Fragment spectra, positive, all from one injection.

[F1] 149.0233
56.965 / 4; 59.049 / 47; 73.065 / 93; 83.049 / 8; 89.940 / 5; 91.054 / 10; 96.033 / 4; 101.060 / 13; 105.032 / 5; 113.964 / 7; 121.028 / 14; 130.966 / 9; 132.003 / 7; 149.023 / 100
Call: Best ion formula, uncertain: C8H5O3+. This scan alone may not settle the call. Some main peaks are unassigned, so the spectrum may be mixed. Retention 1.5 min.

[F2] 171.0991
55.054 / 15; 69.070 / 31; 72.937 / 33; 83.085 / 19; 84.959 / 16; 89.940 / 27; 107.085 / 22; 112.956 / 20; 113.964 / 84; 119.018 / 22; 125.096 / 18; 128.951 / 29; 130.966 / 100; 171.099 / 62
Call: Unassigned. Retention 1.5 min.

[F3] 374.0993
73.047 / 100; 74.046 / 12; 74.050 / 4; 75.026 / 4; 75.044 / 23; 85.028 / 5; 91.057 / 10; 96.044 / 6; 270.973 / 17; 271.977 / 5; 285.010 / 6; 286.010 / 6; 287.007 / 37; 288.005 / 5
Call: Likely metal adduct ion. Retention 1.5 min.

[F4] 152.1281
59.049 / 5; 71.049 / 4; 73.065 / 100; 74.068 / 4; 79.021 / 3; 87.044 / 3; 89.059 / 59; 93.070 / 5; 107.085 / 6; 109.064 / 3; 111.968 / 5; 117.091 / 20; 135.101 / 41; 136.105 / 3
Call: [M+NH4]+ of C6H14O3; best candidate, uncertain: 2-(2-Ethoxyethoxy)ethanol, CCOCCOCCO. Retention 1.5 min.
Ranked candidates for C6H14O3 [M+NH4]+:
  2-(2-Ethoxyethoxy)ethanol, CCOCCOCCO (0.50)
  not listed (0.50)
Peak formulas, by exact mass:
  59.049 C3H7O+ (C3H11NO2 lost)
  73.065 C4H9O+ (C2H9NO2 lost)
  89.059 C4H9O2+ (C2H9NO lost)
  117.091 C6H13O2+ (H2O + NH3 lost)
  135.101 C6H15O3+ (NH3 lost)

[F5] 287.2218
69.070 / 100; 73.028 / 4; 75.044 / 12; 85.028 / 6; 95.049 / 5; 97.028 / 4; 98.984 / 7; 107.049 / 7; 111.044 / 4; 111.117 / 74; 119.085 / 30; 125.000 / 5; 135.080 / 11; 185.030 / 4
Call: [M+H]+ of C16H30O4; best candidate, uncertain: 2,2,4-Trimethyl-1,3-pentadienol diisobutyrate, CC(C)C(=O)OCC(C)(C)C(OC(=O)C(C)C)C(C)C. Retention 1.5 min.
Ranked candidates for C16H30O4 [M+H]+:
  2,2,4-Trimethyl-1,3-pentadienol diisobutyrate, CC(C)C(=O)OCC(C)(C)C(OC(=O)C(C)C)C(C)C (0.57)
  not listed (0.43)
Peak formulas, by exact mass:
  69.070 C5H9+
  75.044 C3H7O2+
  85.028 C4H5O2+
  95.049 C6H7O+ (C10H24O3 lost)
  107.049 C7H7O+ (C9H24O3 lost)
  111.117 C8H15+ (C8H16O4 lost)
  119.085 C9H11+ (C7H20O4 lost)
  135.080 C9H11O+ (C7H20O3 lost)

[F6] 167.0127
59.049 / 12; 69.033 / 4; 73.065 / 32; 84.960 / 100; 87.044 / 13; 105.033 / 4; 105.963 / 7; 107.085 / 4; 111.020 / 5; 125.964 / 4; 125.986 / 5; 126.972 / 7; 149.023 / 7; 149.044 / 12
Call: Small ions: 59.049 C3H7O+. Retention 1.5 min.

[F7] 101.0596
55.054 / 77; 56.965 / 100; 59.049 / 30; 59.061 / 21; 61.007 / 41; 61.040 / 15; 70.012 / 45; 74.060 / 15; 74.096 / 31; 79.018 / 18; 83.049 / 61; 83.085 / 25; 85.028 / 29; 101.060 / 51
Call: C5H9O2+; most likely C5H8O2 as [M+H]+. No structure assigned. Retention 1.5 min.

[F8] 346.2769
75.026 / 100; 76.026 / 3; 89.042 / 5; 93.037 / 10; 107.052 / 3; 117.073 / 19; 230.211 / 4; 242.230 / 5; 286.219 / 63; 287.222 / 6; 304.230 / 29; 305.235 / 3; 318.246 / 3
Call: Candidate ion formulas, none certain: C19H40NO2S+ (score 0.75, explains 84%). If right, neutral C19H39NO2S, [M+H]+. Assuming C19H40NO2S+: fragment formulas: 304.230 C16H34NO2S+, 286.219 C16H32NOS+, 230.211 C13H28NO2+, 117.073 C6H13S+, 93.037 C3H9OS+, 89.042 C4H9S+, 75.026 C3H7S+. Losses from the precursor: C3H6 to 304.230. Retention 1.5 min.

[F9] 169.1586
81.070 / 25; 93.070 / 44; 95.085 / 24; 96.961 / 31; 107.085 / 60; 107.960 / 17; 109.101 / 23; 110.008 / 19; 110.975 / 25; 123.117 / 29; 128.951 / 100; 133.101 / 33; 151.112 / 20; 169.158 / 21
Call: C11H21O+; most likely C11H20O as [M+H]+. No structure assigned. Some main peaks are unassigned, so the spectrum may be mixed. Retention 1.6 min.

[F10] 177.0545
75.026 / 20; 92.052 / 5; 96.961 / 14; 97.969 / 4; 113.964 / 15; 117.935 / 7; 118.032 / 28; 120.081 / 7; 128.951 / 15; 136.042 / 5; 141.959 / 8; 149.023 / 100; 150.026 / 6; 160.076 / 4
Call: Best ion formula, uncertain: C10H9O3+. May be an in-source fragment. Retention 1.6 min.
Peak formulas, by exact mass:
  149.023 C8H5O3+ (C2H4 lost)

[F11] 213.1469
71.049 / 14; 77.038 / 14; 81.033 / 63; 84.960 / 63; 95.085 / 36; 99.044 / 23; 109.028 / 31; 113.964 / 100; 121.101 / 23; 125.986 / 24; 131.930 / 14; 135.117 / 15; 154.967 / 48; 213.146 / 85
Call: Best ion formula, uncertain: C10H22NaO3+. Another ion of the same compound would help confirm this. Retention 1.6 min.

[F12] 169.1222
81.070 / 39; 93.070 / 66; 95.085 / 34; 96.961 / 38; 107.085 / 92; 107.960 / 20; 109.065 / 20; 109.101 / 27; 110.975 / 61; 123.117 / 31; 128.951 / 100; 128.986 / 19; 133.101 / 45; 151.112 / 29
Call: C10H17O2+; most likely C10H16O2 as [M+H]+. No structure assigned. Retention 1.6 min.
Peak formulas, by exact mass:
  81.070 C6H9+ (C4H8O2 lost)
  93.070 C7H9+ (C3H8O2 lost)
  95.085 C7H11+ (C3H6O2 lost)
  107.085 C8H11+ (C2H6O2 lost)
  109.065 C7H9O+ (C3H8O lost)
  109.101 C8H13+ (C2H4O2 lost)
  123.117 C9H15+ (CH2O2 lost)
  133.101 C10H13+ (2 H2O lost)
  151.112 C10H15O+ (H2O lost)

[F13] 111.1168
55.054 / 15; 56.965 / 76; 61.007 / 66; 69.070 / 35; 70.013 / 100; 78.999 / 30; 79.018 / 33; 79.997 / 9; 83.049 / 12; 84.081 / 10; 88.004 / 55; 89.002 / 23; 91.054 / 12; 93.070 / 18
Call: Best ion formula, uncertain: C8H15+. Another ion of the same compound would help confirm this. Some main peaks are unassigned, so the spectrum may be mixed. Retention 1.6 min.

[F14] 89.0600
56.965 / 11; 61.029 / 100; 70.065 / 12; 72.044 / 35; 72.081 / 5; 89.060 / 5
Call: Losses from the precursor: C2H4 to 61.029. Small ions: 61.029 C2H5O2+. Retention 1.6 min.

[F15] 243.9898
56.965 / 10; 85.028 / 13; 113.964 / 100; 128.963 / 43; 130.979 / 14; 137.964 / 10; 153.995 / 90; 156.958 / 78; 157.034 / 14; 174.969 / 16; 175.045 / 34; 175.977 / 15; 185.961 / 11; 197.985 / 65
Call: Likely inorganic or metal-containing ion. Retention 1.6 min.

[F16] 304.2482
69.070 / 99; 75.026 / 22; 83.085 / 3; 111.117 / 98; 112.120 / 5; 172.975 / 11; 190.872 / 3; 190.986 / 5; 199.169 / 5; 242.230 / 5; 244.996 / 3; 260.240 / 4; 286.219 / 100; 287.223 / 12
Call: Ion formula C16H34NO4+; adduct and structure open. Retention 1.6 min.
Peak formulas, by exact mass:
  69.070 C5H9+
  111.117 C8H15+ (C8H19NO4 lost)
  199.169 C12H23O2+ (C4H11NO2 lost)

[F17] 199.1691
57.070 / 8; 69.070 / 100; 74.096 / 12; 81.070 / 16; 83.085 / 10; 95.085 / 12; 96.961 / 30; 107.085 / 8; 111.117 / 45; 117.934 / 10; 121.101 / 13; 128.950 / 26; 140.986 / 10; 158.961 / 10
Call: C12H23O2+; most likely C12H22O2 as [M+H]+. No structure assigned. Retention 1.6 min.
Peak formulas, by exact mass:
  57.070 C4H9+ (C8H14O2 lost)
  69.070 C5H9+ (C7H14O2 lost)
  81.070 C6H9+ (C6H14O2 lost)
  83.085 C6H11+ (C6H12O2 lost)
  95.085 C7H11+ (C5H12O2 lost)
  107.085 C8H11+ (C4H12O2 lost)
  111.117 C8H15+ (C4H8O2 lost)
  121.101 C9H13+ (C3H10O2 lost)

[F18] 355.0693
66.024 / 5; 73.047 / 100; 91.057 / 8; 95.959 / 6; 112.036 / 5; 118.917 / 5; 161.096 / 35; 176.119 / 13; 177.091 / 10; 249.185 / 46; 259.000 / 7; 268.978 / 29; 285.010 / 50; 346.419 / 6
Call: Likely siloxane background ion. This scan alone may not settle the call. Retention 1.6 min.

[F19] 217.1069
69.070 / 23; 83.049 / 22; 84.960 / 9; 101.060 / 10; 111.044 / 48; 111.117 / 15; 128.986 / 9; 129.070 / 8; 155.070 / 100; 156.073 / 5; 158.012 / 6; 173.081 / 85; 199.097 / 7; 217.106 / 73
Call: [M+H]+ of C10H16O5; best candidate, uncertain: Lactone G (AA-DEG), O=C1CCCCC(=O)OCCOCCO1. Retention 1.6 min.
Ranked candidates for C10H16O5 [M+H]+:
  Lactone G (AA-DEG), O=C1CCCCC(=O)OCCOCCO1 (0.60)
  not listed (0.40)
Peak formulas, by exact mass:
  69.070 C5H9+ (C5H8O5 lost)
  83.049 C5H7O+ (C5H10O4 lost)
  101.060 C5H9O2+ (C5H8O3 lost)
  111.044 C6H7O2+ (C4H10O3 lost)
  111.117 C8H15+ (C2H2O5 lost)
  155.070 C8H11O3+ (C2H6O2 lost)
  173.081 C8H13O4+ (C2H4O lost)
  199.097 C10H15O4+ (H2O lost)
  217.106 precursor

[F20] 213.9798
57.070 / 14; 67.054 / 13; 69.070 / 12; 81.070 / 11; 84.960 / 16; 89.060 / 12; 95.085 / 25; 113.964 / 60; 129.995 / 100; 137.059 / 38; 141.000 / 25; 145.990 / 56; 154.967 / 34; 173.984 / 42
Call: Candidate ion formulas, none certain: C7H4NO5S+ (score 0.25, explains 43%). Retention 1.7 min.

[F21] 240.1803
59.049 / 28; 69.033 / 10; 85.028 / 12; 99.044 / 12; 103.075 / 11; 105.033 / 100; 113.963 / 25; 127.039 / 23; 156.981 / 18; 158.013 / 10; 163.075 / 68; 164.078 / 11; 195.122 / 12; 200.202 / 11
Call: Ion formula C10H26NO5+; adduct and structure open. Retention 1.7 min.

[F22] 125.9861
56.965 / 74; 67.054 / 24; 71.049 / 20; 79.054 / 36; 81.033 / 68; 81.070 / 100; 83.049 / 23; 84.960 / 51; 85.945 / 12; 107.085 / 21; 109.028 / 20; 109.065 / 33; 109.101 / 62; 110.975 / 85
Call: No confident match or formula. Retention 1.7 min.

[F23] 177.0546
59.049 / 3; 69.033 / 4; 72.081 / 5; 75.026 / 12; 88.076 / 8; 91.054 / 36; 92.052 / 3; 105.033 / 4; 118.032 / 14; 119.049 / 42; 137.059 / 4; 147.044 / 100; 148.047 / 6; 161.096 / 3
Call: C10H9O3+; most likely C10H8O3 as [M+H]+. No structure assigned. Retention 1.7 min.
Peak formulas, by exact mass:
  91.054 C7H7+ (C3H2O3 lost)
  119.049 C8H7O+ (C2H2O2 lost)
  147.044 C9H7O2+ (CH2O lost)

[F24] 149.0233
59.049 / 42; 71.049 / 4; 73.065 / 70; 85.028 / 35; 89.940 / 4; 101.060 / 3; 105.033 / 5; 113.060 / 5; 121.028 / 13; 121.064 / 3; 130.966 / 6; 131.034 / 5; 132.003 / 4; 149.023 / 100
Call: Best ion formula, uncertain: C8H5O3+. This scan alone may not settle the call. Retention 1.7 min.

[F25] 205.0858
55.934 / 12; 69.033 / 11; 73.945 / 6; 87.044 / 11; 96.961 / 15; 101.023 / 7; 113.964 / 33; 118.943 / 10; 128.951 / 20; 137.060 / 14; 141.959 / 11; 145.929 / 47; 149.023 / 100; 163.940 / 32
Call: Best ion formula, uncertain: C12H13O3+. May be an in-source fragment. Some main peaks are unassigned, so the spectrum may be mixed. Retention 1.8 min.

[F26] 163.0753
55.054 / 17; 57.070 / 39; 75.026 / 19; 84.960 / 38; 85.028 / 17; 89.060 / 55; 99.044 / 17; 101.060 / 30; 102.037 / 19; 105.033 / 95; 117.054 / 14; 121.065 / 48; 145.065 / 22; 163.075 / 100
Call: C10H11O2+; most likely C10H10O2 as [M+H]+. No structure assigned. Retention 1.8 min.
Ranked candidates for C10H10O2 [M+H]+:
  Benzoylacetone, CC(=O)CC(=O)c1ccccc1 (0.32)
  not listed (0.68)
Peak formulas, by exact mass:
  55.054 C4H7+ (C6H4O2 lost)
  85.028 C4H5O2+ (C6H6 lost)
  99.044 C5H7O2+ (C5H4 lost)
  105.033 C7H5O+ (C3H6O lost)
  121.065 C8H9O+ (C2H2O lost)
  145.065 C10H9O+ (H2O lost)
  163.075 precursor

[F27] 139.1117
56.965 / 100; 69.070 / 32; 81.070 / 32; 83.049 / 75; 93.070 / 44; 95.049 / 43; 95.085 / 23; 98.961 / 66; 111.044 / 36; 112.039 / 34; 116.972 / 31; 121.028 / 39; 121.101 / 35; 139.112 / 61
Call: Ion formula C9H15O+; adduct and structure open. Retention 1.8 min.
Peak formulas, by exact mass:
  69.070 C5H9+ (C4H6O lost)
  81.070 C6H9+ (C3H6O lost)
  83.049 C5H7O+ (C4H8 lost)
  93.070 C7H9+ (C2H6O lost)
  95.049 C6H7O+ (C3H8 lost)
  95.085 C7H11+ (C2H4O lost)
  121.101 C9H13+ (H2O lost)
  139.112 precursor

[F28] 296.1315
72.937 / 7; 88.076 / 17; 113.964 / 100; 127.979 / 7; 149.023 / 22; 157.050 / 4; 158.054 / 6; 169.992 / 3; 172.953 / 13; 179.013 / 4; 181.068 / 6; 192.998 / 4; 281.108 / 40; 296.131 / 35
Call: Best ion formula, uncertain: C15H22NO3S+. This scan alone may not settle the call. Retention 1.8 min.
Ranked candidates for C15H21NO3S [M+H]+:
  CS(=O)c1ccc(C(=O)C(C)(C)N2CCOCC2)cc1 (in silico) (0.14)
  not listed (0.86)
Peak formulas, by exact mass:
  88.076 C4H10NO+
  113.964 C3NO2S+ (C12H22O lost)
  127.979 C4H2NO2S+ (C11H20O lost)
  149.023 C8H5O3+ (C7H17NS lost)
  181.068 C10H13OS+ (C5H9NO2 lost)
  281.108 C14H19NO3S+•
  296.131 precursor

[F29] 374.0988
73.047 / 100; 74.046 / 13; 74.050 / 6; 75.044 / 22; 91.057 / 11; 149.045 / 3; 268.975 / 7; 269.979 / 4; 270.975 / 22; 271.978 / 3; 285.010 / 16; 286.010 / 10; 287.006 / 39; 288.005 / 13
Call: Likely metal adduct ion. Retention 1.8 min.

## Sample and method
Listed for the study as a whole: Bacteria, Fungi
Instrument: Q Exactive Plus
Material: wood shavings extract
Method: reverse phase LC-MS/MS, Q Exactive Plus
Extract: 50% methanol soak
Title: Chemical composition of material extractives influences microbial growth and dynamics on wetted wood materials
